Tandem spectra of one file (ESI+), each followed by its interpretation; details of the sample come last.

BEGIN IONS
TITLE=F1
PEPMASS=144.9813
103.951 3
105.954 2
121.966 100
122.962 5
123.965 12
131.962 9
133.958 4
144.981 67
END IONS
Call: Reads as inorganic or metal-containing ion. (p = 0.80). tR 13.7 min.

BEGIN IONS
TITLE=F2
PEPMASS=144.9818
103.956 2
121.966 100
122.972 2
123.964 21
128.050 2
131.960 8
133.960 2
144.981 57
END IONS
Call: Reads as inorganic or metal-containing ion. (p = 0.80). tR 13.8 min.

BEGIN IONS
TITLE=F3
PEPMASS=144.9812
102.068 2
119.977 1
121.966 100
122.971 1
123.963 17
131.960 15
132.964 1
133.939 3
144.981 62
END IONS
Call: Reads as inorganic or metal-containing ion. (p = 0.80). tR 13.8 min.

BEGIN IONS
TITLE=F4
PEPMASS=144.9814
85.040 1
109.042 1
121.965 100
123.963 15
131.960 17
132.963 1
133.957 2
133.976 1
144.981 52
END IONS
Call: Reads as inorganic or metal-containing ion. (p = 0.80). tR 13.8 min.

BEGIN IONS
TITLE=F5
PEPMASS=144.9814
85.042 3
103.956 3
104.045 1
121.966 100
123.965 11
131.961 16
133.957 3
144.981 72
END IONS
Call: Reads as inorganic or metal-containing ion. (p = 0.80). tR 13.7 min.

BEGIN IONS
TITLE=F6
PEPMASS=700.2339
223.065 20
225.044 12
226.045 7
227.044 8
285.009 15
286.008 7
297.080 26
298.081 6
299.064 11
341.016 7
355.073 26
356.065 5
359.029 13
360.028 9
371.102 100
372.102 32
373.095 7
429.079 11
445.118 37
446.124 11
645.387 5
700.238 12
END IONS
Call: Reads as siloxane background ion. A better scan would help confirm this. (p = 0.93). tR 13.8 min.

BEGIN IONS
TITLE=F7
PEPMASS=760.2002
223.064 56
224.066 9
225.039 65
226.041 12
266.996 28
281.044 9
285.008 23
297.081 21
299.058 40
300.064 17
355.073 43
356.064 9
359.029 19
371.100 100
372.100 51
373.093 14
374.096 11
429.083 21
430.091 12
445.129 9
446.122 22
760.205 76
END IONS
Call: Reads as siloxane background ion. A better scan would help confirm this. (p = 0.93). tR 13.8 min.

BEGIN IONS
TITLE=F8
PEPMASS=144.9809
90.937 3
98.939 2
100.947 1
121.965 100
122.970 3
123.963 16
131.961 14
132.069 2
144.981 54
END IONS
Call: Reads as inorganic or metal-containing ion. (p = 0.80). tR 13.8 min.

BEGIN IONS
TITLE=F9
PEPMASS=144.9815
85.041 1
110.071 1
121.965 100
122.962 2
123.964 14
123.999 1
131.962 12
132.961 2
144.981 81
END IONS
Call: Reads as inorganic or metal-containing ion. (p = 0.80). tR 13.8 min.

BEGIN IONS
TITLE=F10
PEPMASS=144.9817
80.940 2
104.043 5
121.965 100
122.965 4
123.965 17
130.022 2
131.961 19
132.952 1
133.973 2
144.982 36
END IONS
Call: Reads as inorganic or metal-containing ion. (p = 0.80). tR 13.7 min.

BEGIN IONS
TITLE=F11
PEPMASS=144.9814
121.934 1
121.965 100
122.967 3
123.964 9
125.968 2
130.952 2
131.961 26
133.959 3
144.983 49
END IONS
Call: Reads as inorganic or metal-containing ion. (p = 0.80). tR 13.7 min.

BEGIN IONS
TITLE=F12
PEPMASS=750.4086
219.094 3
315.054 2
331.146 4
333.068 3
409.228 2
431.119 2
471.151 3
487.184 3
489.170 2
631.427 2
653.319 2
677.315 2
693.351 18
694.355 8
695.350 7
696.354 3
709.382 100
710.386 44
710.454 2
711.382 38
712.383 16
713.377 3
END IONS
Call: Candidate ion formulas, none certain: C39H60NO13+ (92% of fragment height). tR 13.7 min.

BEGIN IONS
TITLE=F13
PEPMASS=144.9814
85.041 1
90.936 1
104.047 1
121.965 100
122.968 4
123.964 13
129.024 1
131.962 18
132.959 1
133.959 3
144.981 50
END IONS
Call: Reads as inorganic or metal-containing ion. (p = 0.80). tR 13.8 min.

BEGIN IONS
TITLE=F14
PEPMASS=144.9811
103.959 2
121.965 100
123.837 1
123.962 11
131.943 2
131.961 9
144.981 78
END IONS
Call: Reads as inorganic or metal-containing ion. (p = 0.80). tR 13.7 min.

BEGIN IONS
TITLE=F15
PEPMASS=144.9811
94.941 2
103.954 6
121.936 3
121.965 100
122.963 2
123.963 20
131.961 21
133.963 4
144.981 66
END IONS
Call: Reads as inorganic or metal-containing ion. (p = 0.80). tR 13.7 min.

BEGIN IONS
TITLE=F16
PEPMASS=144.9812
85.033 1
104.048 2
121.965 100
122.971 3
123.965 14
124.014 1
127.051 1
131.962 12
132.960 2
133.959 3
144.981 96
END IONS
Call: Reads as inorganic or metal-containing ion. (p = 0.80). tR 13.8 min.

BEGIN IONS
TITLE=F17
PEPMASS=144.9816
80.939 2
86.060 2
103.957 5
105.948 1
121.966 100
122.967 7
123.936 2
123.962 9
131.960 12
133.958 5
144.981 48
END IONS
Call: Reads as inorganic or metal-containing ion. (p = 0.80). tR 13.7 min.

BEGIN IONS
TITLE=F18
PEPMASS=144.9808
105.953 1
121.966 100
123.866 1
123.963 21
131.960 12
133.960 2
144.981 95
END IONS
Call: Reads as inorganic or metal-containing ion. A better scan would help confirm this. (p = 0.78). tR 13.8 min.

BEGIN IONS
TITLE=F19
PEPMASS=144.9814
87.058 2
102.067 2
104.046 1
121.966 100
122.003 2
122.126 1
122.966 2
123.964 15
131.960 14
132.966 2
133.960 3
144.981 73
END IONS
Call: Reads as inorganic or metal-containing ion. (p = 0.80). tR 13.8 min.

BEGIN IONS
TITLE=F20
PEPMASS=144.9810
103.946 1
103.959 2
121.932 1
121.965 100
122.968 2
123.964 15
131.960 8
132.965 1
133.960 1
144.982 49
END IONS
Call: Reads as inorganic or metal-containing ion. (p = 0.80). tR 13.8 min.

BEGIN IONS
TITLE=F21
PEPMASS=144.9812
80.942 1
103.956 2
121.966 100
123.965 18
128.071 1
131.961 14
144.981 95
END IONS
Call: Reads as inorganic or metal-containing ion. (p = 0.80). tR 13.8 min.

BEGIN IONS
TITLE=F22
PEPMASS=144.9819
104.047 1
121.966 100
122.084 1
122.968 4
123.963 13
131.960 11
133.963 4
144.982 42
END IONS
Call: Reads as inorganic or metal-containing ion. (p = 0.80). tR 13.7 min.

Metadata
Sample origin: Citrus sinensis
MS platform: maXis 4G
Study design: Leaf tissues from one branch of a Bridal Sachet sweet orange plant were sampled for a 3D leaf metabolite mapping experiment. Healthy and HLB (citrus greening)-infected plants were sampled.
Extract: ethanol (100%)
Material: leaf
Title: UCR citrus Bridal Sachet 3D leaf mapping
Keywords: citrus, orange, HLB, greening, leaf
MassIVE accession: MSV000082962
